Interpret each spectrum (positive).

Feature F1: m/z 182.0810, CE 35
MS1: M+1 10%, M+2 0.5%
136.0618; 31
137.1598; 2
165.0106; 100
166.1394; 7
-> Ion formula probably C9H12NO3+. A better scan would help confirm this. Some main peaks are unassigned, so the spectrum may be mixed. RT 12.0 min.

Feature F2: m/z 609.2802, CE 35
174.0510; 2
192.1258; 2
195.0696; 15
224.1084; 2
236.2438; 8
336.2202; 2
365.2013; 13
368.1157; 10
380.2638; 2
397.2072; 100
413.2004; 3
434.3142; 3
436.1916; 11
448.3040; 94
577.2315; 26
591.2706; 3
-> Tentatively Reserpine, COC(=O)C1C2CC3c4[nH]c5cc(OC)ccc5c4CCN3CC2CC(OC(=O)c2cc(OC)c(OC)c(OC)c2)C1OC (C33H40N2O9, [M+H]+). Confidence 0.56. RT 12.0 min.
Chance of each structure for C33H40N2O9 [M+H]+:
- 0.56 Reserpine, COC(=O)C1C2CC3c4[nH]c5cc(OC)ccc5c4CCN3CC2CC(OC(=O)c2cc(OC)c(OC)c(OC)c2)C1OC
- 0.05 Methoserpidine, COC(=O)C1C2CC3c4[nH]c5ccc(OC)cc5c4CCN3CC2CC(OC(=O)c2cc(OC)c(OC)c(OC)c2)C1OC
- 0.39 something else
Fragment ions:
- 365.2013 C26H25N2+
- 368.1157 C20H18NO6+

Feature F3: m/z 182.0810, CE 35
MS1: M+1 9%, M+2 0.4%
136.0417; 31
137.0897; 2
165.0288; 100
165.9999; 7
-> Composition C9H12NO3+; not identified further. A better scan would help confirm this. Some main peaks are unassigned, so the spectrum may be mixed. RT 12.0 min.

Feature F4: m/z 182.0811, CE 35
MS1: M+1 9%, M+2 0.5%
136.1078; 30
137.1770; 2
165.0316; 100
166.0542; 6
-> Ion formula probably C9H12NO3+. A better scan would help confirm this. Some main peaks are unassigned, so the spectrum may be mixed. RT 12.0 min.

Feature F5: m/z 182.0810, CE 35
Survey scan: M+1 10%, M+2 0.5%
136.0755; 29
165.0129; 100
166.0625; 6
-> Ion formula probably C9H12NO3+. A better scan would help confirm this. Some main peaks are unassigned, so the spectrum may be mixed. RT 12.0 min.

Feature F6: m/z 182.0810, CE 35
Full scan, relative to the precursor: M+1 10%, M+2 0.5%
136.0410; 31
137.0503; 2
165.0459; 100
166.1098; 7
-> Composition C9H12NO3+; not identified further. A better scan would help confirm this. Some main peaks are unassigned, so the spectrum may be mixed. RT 12.1 min.

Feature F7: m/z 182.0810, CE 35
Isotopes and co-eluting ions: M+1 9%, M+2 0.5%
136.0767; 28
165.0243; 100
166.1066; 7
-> Ion formula probably C9H12NO3+. A better scan would help confirm this. Some main peaks are unassigned, so the spectrum may be mixed. RT 12.1 min.

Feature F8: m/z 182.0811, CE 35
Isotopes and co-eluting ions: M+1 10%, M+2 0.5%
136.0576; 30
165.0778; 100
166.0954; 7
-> Ion formula probably C9H12NO3+. Confidence 0.74. RT 12.1 min.

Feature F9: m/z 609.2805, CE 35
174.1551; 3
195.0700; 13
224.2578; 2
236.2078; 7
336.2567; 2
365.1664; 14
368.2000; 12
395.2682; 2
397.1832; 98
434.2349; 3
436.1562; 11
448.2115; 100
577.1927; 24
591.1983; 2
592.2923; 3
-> Tentatively Reserpine, COC(=O)C1C2CC3c4[nH]c5cc(OC)ccc5c4CCN3CC2CC(OC(=O)c2cc(OC)c(OC)c(OC)c2)C1OC (C33H40N2O9, [M+H]+). A better scan would help confirm this. Confidence 0.66. RT 12.1 min.
Chance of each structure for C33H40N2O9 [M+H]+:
- 0.66 Reserpine, COC(=O)C1C2CC3c4[nH]c5cc(OC)ccc5c4CCN3CC2CC(OC(=O)c2cc(OC)c(OC)c(OC)c2)C1OC
- 0.16 Methoserpidine, COC(=O)C1C2CC3c4[nH]c5ccc(OC)cc5c4CCN3CC2CC(OC(=O)c2cc(OC)c(OC)c(OC)c2)C1OC
- 0.05 COC(=O)C1C(OC)C(OC(=O)c2cc(OC)c(OC)c(OC)c2)CC2CCN3CCc4c([nH]c5cc(OC)ccc45)C3C21
- 0.13 something else
Fragment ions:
- 368.2000 C26H26NO+
- 436.1562 C21H26NO9+ (C12H15N lost)
- 448.2115 C27H30NO5+ (C6H11NO4 lost)

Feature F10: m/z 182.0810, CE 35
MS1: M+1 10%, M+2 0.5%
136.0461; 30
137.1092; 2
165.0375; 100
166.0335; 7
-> Ion formula probably C9H12NO3+. A better scan would help confirm this. Some main peaks are unassigned, so the spectrum may be mixed. RT 12.1 min.

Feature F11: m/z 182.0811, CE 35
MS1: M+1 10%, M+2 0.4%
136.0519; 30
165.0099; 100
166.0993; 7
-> Ion formula probably C9H12NO3+. A better scan would help confirm this. Some main peaks are unassigned, so the spectrum may be mixed. RT 12.2 min.

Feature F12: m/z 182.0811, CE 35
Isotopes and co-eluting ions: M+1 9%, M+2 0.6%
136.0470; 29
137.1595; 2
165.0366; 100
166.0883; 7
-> Ion formula probably C9H12NO3+. A better scan would help confirm this. Some main peaks are unassigned, so the spectrum may be mixed. RT 12.2 min.

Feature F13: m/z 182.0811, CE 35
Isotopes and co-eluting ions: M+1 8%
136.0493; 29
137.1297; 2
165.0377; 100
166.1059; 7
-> Ion formula probably C9H12NO3+. A better scan would help confirm this. Some main peaks are unassigned, so the spectrum may be mixed. RT 12.2 min.

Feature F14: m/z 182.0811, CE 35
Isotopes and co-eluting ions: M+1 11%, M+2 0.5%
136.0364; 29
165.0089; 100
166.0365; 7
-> Composition C9H12NO3+; not identified further. A better scan would help confirm this. Some main peaks are unassigned, so the spectrum may be mixed. RT 12.3 min.

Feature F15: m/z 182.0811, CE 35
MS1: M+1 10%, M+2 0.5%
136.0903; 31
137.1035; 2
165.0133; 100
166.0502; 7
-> Ion formula probably C9H12NO3+. A better scan would help confirm this. Some main peaks are unassigned, so the spectrum may be mixed. RT 12.3 min.

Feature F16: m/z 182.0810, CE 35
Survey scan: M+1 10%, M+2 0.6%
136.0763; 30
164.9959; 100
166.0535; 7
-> Ion formula probably C9H12NO3+. A better scan would help confirm this. Some main peaks are unassigned, so the spectrum may be mixed. RT 12.3 min.

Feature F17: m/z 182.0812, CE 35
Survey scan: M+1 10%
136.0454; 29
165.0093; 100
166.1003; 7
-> Ion formula probably C9H12NO3+. A better scan would help confirm this. Some main peaks are unassigned, so the spectrum may be mixed. RT 12.3 min.

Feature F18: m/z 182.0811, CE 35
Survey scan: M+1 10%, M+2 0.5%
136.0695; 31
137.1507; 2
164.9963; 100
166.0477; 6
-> Ion formula probably C9H12NO3+. A better scan would help confirm this. Some main peaks are unassigned, so the spectrum may be mixed. RT 12.3 min.

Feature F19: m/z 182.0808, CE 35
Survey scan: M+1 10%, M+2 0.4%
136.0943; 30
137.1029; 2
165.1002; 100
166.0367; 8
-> Ion formula probably C9H12NO3+. A better scan would help confirm this. Some main peaks are unassigned, so the spectrum may be mixed. RT 12.4 min.

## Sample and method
Study organism: Cucurbita maxima
Mass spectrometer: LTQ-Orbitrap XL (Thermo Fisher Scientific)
This injection: organism: Cucurbita maxima; treatment: boiled; tissue: fruit
Data set: LC-MS analysis of boiled squash
Accession: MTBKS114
